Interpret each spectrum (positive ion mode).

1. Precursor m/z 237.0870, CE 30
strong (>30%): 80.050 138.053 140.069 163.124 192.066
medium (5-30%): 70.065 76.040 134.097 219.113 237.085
[M+H]+ of C11H12N2O4; a weak lead is Formylkynurenine, NC(CC(=O)c1ccccc1NC=O)C(=O)O or something close to it. This scan alone may not settle the call.
Candidates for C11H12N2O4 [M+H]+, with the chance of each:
Formylkynurenine, NC(CC(=O)c1ccccc1NC=O)C(=O)O: 0.17
something else: 0.83
Assigned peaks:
192.066: C10H10NO3+
134.097: C9H12N+
80.050: C5H6N+
76.040: C2H6NO2+
70.065: C4H8N+

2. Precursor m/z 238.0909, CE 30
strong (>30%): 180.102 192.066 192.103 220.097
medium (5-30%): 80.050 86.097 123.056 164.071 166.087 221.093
Tentative composition C11H13N2O4+. What was isolated is the M+1 isotope of that ion.

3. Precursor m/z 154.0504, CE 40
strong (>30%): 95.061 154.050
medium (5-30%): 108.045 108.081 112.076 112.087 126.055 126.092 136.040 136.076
C7H8NO3+; most likely C7H7NO3 as [M+H]+. No structure assigned.

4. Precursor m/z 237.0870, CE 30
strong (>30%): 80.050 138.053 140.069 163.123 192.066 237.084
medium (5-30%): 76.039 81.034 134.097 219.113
[M+H]+ of C11H12N2O4; a weak lead is Formylkynurenine, NC(CC(=O)c1ccccc1NC=O)C(=O)O or something close to it. This scan alone may not settle the call.
Candidates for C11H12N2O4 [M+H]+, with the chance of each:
Formylkynurenine, NC(CC(=O)c1ccccc1NC=O)C(=O)O: 0.17
something else: 0.83
Assigned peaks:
192.066: C10H10NO3+
134.097: C9H12N+
81.034: C5H5O+
80.050: C5H6N+
76.039: C2H6NO2+

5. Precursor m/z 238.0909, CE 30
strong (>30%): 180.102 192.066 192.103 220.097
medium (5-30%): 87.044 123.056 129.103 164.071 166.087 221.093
Tentative composition C11H13N2O4+. What was isolated is the M+1 isotope of that ion.

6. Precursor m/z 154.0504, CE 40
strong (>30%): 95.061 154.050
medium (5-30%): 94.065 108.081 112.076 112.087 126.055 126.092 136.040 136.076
C7H8NO3+; most likely C7H7NO3 as [M+H]+. No structure assigned.

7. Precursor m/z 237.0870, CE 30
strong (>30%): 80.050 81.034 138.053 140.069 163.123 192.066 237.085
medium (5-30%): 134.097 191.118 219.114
[M+H]+ of C11H12N2O4; a weak lead is Formylkynurenine, NC(CC(=O)c1ccccc1NC=O)C(=O)O or something close to it. This scan alone may not settle the call.
Candidates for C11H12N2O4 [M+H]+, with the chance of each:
Formylkynurenine, NC(CC(=O)c1ccccc1NC=O)C(=O)O: 0.17
something else: 0.83
Assigned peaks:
192.066: C10H10NO3+
134.097: C9H12N+
81.034: C5H5O+
80.050: C5H6N+

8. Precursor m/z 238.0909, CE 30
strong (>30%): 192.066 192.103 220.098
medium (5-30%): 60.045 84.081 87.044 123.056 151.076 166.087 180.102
Tentative composition C11H13N2O4+. What was isolated is the M+1 isotope of that ion.

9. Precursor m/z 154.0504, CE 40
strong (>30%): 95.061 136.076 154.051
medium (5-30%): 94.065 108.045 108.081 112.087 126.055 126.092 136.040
C7H8NO3+; most likely C7H7NO3 as [M+H]+. No structure assigned.

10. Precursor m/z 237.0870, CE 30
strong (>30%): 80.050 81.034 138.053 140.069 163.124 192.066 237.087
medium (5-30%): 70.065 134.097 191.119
[M+H]+ of C11H12N2O4; a weak lead is Formylkynurenine, NC(CC(=O)c1ccccc1NC=O)C(=O)O or something close to it. This scan alone may not settle the call.
Candidates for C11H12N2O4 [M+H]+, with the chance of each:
Formylkynurenine, NC(CC(=O)c1ccccc1NC=O)C(=O)O: 0.17
something else: 0.83
Assigned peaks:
237.087: C11H13N2O4+ precursor
192.066: C10H10NO3+
134.097: C9H12N+
81.034: C5H5O+
80.050: C5H6N+
70.065: C4H8N+

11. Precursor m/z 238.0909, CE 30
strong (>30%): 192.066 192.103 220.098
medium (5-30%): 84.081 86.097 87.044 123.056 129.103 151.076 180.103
[M+H]+ of C11H12N2O4; a weak lead is Formylkynurenine, NC(CC(=O)c1ccccc1NC=O)C(=O)O or something close to it. What was isolated is the M+1 isotope of that ion.

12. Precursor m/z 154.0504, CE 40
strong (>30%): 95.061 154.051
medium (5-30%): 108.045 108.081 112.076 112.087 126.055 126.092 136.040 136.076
C7H8NO3+; most likely C7H7NO3 as [M+H]+. No structure assigned.

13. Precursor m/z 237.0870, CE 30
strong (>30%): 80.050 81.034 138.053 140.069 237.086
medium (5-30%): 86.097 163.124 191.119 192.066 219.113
[M+H]+ of C11H12N2O4; a weak lead is Formylkynurenine, NC(CC(=O)c1ccccc1NC=O)C(=O)O or something close to it. This scan alone may not settle the call.
Candidates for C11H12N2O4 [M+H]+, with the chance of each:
Formylkynurenine, NC(CC(=O)c1ccccc1NC=O)C(=O)O: 0.15
something else: 0.85
Assigned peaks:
237.086: C11H13N2O4+ precursor
192.066: C10H10NO3+
81.034: C5H5O+
80.050: C5H6N+

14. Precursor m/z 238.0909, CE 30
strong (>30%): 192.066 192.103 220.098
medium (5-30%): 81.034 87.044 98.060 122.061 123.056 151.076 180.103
Tentative composition C11H13N2O4+. What was isolated is the M+1 isotope of that ion.

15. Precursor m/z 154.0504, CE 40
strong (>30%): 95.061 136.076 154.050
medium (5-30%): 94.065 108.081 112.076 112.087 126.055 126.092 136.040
C7H8NO3+; most likely C7H7NO3 as [M+H]+. No structure assigned.

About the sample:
Mass spectrometer: Thermo Orbitrap Exploris 480
Study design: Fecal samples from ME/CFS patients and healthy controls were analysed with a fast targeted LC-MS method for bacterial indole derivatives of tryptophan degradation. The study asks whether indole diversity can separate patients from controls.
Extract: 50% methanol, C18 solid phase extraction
Material: feces
Clinical group: healthy control
This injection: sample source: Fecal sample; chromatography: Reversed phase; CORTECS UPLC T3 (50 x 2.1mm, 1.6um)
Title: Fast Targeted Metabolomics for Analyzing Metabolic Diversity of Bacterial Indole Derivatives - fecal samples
